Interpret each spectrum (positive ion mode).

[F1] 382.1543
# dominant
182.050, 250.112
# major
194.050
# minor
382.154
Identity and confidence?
Neutral losses: C5H8O4 to 250.112. Likely CSc1nc(NCC=C(C)C)c2ncn(C3OC(CO)C(O)C3O)c2n1 (C16H23N5O4S, [M+H]+). Class: Purine nucleosides. Observed at 237 s.
Possible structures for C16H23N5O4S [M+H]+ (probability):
- CSc1nc(NCC=C(C)C)c2ncn(C3OC(CO)C(O)C3O)c2n1 0.78
- none of these 0.22

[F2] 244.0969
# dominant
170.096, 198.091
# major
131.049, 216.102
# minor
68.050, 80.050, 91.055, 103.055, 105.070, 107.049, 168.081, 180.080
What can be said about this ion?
Neutral losses: CO to 216.102, CH2O2 to 198.091, C2H2O3 to 170.096. Likely 2-(2-formylpyrrol-1-yl)-3-phenylpropanoic acid, O=Cc1cccn1C(Cc1ccccc1)C(=O)O (C14H13NO3, [M+H]+). Observed at 237 s.
Possible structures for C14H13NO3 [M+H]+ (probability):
- 2-(2-formylpyrrol-1-yl)-3-phenylpropanoic acid, O=Cc1cccn1C(Cc1ccccc1)C(=O)O 0.71
- O=C(O)C1=CCC2C(Cc3ccccc3)C(=O)N12 0.04
- none of these 0.25

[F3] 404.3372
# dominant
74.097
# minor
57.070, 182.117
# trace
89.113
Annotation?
Ion formula probably C22H46NO5+. Observed at 238 s.

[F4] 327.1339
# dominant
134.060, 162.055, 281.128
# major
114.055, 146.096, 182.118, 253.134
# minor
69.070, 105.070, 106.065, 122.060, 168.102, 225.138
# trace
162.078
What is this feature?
Neutral losses: CH2O2 to 281.128, C2H2O3 to 253.134. Likely formula C18H18N2O4 ([M+H]+, ion C18H19N2O4+). Class: Carboxylic acids and derivatives. Observed at 240 s.

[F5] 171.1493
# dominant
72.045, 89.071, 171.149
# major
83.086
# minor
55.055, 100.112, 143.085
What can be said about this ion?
Likely formula C9H18N2O ([M+H]+, ion C9H19N2O+). Observed at 241 s.
Possible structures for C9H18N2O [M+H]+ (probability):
- 3-Cyclohexyl-1,1-dimethylurea, CN(C)C(=O)NC1CCCCC1 0.28
- none of these 0.72

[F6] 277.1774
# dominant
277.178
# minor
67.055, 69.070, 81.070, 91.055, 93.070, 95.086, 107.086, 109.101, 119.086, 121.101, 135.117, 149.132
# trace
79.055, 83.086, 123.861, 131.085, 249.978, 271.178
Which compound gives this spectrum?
Main product ions: 121.101 C9H13+, 107.086 C8H11+. Ion formula probably C15H26NaO3+. Observed at 242 s.

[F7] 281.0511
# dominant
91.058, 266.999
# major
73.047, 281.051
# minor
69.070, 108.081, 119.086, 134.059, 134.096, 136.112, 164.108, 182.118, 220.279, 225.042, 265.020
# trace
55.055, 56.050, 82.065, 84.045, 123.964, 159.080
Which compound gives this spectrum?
Reads as siloxane background ion. Observed at 243 s.

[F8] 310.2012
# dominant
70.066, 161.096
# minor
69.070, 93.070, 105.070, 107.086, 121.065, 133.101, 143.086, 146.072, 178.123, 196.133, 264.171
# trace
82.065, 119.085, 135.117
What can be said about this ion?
Likely formula C17H27NO4 ([M+H]+, ion C17H28NO4+). Observed at 243 s.

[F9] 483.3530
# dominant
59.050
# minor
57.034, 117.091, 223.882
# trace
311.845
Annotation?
Likely PPG (8), CC(O)COC(C)COC(C)COC(C)COC(C)COC(C)COC(C)COC(C)CO or a close isomer (C24H50O9, [M+H]+). Class: Organooxygen compounds. Observed at 243 s.
Possible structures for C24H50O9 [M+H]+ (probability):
- PPG (8), CC(O)COC(C)COC(C)COC(C)COC(C)COC(C)COC(C)COC(C)CO 0.41
- CC(O)COC(C)COC(C)COC(C)COCC(C)OCC(C)OCC(C)OCC(C)O 0.06
- none of these 0.53

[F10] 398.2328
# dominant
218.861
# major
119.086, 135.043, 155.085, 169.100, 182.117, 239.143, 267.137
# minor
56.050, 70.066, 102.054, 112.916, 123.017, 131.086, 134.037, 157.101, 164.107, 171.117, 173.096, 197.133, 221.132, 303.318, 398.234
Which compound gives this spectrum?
Ion formula probably C24H32NO4+. Observed at 244 s.

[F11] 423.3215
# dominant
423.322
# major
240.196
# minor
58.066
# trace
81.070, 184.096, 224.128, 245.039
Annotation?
Peaks explained: 240.196 C14H26NO2+, 224.128 C12H18NO3+, 81.070 C6H9+, 58.066 C3H8N+. Likely formula C24H42N2O4 ([M+H]+, ion C24H43N2O4+). Class: Carboxylic acids and derivatives. Observed at 244 s.
Possible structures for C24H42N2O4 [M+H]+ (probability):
- CC1(C)CC2(CC(C)(C)N1)OC1(CCCCCCCCCCC1)N(CC(=O)O)C2=O (in silico) 0.15
- none of these 0.85

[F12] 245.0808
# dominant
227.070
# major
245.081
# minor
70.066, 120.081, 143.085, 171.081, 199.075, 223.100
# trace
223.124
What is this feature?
Neutral losses: H2O to 227.070, CH2O2 to 199.075. Observed at 245 s.

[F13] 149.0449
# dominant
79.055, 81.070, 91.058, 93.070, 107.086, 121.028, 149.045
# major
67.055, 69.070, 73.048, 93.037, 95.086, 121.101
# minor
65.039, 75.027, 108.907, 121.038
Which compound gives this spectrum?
Small ions: 79.055 C6H7+. Observed at 245 s.

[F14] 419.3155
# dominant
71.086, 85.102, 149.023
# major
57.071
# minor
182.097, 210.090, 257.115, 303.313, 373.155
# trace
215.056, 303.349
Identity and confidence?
Likely formula C26H42O4 ([M+H]+, ion C26H43O4+). Class: Benzene and substituted derivatives. Observed at 247 s.
Possible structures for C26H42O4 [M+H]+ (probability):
- Diisononyl phthalate, CC(C)CCCCCCOC(=O)c1ccccc1C(=O)OCCCCCCC(C)C 0.30
- Bis(3,5,5-trimethylhexyl) phthalate, CC(CCOC(=O)c1ccccc1C(=O)OCCC(C)CC(C)(C)C)CC(C)(C)C 0.05
- bis(2,4-dimethylheptyl) benzene-1,2-dicarboxylate, CCCC(C)CC(C)COC(=O)c1ccccc1C(=O)OCC(C)CC(C)CCC 0.03
- none of these 0.62

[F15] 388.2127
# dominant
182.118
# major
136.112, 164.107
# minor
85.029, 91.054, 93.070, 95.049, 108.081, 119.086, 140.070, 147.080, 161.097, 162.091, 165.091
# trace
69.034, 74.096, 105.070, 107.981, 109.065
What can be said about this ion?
Small ions: 147.080 C10H11O+, 136.112 C9H14N+, 119.086 C9H11+, 108.081 C7H10N+, 95.049 C6H7O+, 93.070 C7H9+, 91.054 C7H7+, 85.029 C4H5O2+. Candidate ion formulas, none certain: C22H30NO5+ (74% of fragment height). Observed at 248 s.

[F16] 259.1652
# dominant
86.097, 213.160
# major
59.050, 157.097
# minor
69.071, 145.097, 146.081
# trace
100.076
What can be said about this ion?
Neutral losses: CH2O2 to 213.160. Fragments: 213.160 C11H21N2O2+, 157.097 C7H13N2O2+, 86.097 C5H12N+, 59.050 C3H7O+. Tentatively CC(C)CC(=NO)C(=O)NC(CC(C)C)C(=O)O or a related isomer (C12H22N2O4, [M+H]+). Class: Carboxylic acids and derivatives. Observed at 250 s.
Possible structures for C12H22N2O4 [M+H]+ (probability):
- CC(C)CC(=NO)C(=O)NC(CC(C)C)C(=O)O 0.59
- CCC(C)C(NC(=O)C(CC(C)C)=NO)C(=O)O (in silico) 0.04
- none of these 0.37

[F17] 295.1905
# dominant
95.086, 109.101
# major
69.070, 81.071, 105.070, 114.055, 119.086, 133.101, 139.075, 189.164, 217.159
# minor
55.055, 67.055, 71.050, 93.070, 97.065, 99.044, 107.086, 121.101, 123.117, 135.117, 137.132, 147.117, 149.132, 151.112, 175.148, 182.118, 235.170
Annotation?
Neutral losses: C2H4O2 to 235.170, C6H10O4 to 149.132. Peaks explained: 217.159 C15H21O+, 189.164 C14H21+, 119.086 C9H11+, 109.101 C8H13+, 95.086 C7H11+, 81.071 C6H9+. Likely formula C17H26O4 ([M+H]+, ion C17H27O4+). Observed at 252 s.

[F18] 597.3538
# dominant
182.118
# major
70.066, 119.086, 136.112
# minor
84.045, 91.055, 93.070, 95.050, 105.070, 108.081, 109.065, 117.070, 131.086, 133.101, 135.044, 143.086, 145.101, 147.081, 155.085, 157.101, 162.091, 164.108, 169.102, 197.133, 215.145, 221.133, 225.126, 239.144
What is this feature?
Ion formula probably C34H49N2O7+. Observed at 253 s.

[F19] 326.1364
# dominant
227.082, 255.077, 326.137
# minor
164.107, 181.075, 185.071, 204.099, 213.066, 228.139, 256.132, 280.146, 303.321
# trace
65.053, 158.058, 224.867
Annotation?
The ion is C17H21NNaO4+. This ion alone may not settle the call. Observed at 256 s.

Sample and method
Listed for the study as a whole: Botrytis cinerea, Bacillus subtilis
Mass spectrometer: Q Exactive HF
Sample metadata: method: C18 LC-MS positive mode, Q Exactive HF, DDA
Study: Botrytis-Bacillus - Interaction
